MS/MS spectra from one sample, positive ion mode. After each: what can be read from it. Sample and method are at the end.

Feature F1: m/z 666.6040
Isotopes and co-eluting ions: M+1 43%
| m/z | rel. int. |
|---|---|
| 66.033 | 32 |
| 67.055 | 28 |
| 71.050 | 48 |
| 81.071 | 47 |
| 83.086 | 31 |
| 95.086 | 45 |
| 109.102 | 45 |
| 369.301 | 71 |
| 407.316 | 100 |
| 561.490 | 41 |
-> Best ion formula, uncertain: C41H80NO5+. Estimated probability 0.77. RT = 805 s Collision energy 27.5.
Peak assignments: 369.301 = C22H41O4+; 109.102 = C8H13+; 95.086 = C7H11+; 83.086 = C6H11+; 81.071 = C6H9+; 71.050 = C4H7O+; 67.055 = C5H7+

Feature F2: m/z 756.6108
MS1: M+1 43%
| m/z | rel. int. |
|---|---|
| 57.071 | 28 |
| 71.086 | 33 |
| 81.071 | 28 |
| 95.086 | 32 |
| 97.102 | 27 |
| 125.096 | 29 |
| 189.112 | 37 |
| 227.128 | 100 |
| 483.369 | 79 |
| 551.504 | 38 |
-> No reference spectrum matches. Tentative formulas, best first: C42H82N3O8+ 0.09. Low-mass fragments fit 125.096 C8H13O+, 97.102 C7H13+, 95.086 C7H11+, 81.071 C6H9+, 71.086 C5H11+. RT = 806 s Collision energy 27.5.

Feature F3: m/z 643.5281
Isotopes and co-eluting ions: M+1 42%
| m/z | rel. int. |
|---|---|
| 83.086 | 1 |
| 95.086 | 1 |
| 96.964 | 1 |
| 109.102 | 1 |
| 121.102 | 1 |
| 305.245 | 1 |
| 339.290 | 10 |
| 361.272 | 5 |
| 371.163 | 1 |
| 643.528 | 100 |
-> Best ion formula, uncertain: C39H72NaO5+. RT = 806 s Collision energy 27.5.
Peak assignments: 643.528 = precursor; 339.290 = C19H40NaO3+; 109.102 = C8H13+; 95.086 = C7H11+; 83.086 = C6H11+

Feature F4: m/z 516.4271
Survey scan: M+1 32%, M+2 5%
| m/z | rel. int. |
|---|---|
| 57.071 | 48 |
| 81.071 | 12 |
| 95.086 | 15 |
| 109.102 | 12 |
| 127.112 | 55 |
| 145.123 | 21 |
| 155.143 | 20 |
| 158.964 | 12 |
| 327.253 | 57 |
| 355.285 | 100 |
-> The ion is C29H58NO6+. Class: Glycerolipids. Estimated probability 1.00. RT = 807 s Collision energy 27.5.
Peak assignments: 155.143 = C10H19O+; 145.123 = C8H17O2+; 127.112 = C8H15O+; 109.102 = C8H13+; 95.086 = C7H11+; 81.071 = C6H9+; 57.071 = C4H9+

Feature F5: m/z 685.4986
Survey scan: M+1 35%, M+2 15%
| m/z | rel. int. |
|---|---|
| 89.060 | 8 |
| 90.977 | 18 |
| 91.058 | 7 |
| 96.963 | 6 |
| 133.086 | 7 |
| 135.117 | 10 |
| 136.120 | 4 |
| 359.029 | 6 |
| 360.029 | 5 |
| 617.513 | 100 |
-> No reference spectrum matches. Tentative formulas, best first: C35H70N2NaO9+ 0.23. Low-mass fragments fit 133.086 C6H13O3+, 89.060 C4H9O2+. RT = 808 s Collision energy 27.5.

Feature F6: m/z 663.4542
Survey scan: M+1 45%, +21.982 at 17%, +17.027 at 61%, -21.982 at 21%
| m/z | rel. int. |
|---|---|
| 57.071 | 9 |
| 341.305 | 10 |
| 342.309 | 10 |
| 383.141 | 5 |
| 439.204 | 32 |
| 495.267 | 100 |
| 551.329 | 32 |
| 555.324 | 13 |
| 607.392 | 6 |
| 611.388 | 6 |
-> Likely Tris(2,4-di-tert-butylphenyl)phosphate, CC(C)(C)c1ccc(OP(=O)(Oc2ccc(C(C)(C)C)cc2C(C)(C)C)Oc2ccc(C(C)(C)C)cc2C(C)(C)C)c(C(C)(C)C)c1 (C42H63O4P, [M+H]+). Estimated probability 0.75. RT = 810 s Collision energy 27.5.
Peak assignments: 607.392 = C38H56O4P+ (loss of C4H8); 551.329 = C34H48O4P+; 495.267 = C30H40O4P+; 439.204 = C26H32O4P+; 57.071 = C4H9+ (piece *C(C)(C)C)
Candidates for C42H63O4P [M+H]+, with the chance of each: Tris(2,4-di-tert-butylphenyl)phosphate, CC(C)(C)c1ccc(OP(=O)(Oc2ccc(C(C)(C)C)cc2C(C)(C)C)Oc2ccc(C(C)(C)C)cc2C(C)(C)C)c(C(C)(C)C)c1 0.75; tris(3,5-ditert-butylphenyl) phosphate, CC(C)(C)c1cc(OP(=O)(Oc2cc(C(C)(C)C)cc(C(C)(C)C)c2)Oc2cc(C(C)(C)C)cc(C(C)(C)C)c2)cc(C(C)(C)C)c1 0.04; something else 0.21

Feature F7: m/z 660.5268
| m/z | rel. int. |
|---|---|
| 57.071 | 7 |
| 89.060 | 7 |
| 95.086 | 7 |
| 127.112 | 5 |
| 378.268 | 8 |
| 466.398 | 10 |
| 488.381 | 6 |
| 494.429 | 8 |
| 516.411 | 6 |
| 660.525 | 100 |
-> Best ion formula, uncertain: C39H72NaO6+. Class: Glycerolipids. The selected precursor is its M+1 isotope peak. Estimated probability 0.86. RT = 810 s Collision energy 27.5.

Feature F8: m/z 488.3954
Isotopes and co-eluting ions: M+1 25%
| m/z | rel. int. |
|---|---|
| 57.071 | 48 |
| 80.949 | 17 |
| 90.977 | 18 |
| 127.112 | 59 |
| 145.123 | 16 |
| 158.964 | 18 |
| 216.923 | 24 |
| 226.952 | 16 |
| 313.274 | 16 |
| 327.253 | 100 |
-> The ion is C27H54NO6+. RT = 810 s Collision energy 27.5.

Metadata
Species: Homo sapiens
Mass spectrometer: Thermo Q Exactive Orbitrap
Preparation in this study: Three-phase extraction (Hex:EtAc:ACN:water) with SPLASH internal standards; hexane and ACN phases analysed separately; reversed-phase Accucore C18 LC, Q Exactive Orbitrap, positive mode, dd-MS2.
Clinical group: healthy
Material: adipose tissue
Extract: hexane phase (neutral lipids)
Sample: sample source: Abdominal WAT; extraction phase: HEX
Study: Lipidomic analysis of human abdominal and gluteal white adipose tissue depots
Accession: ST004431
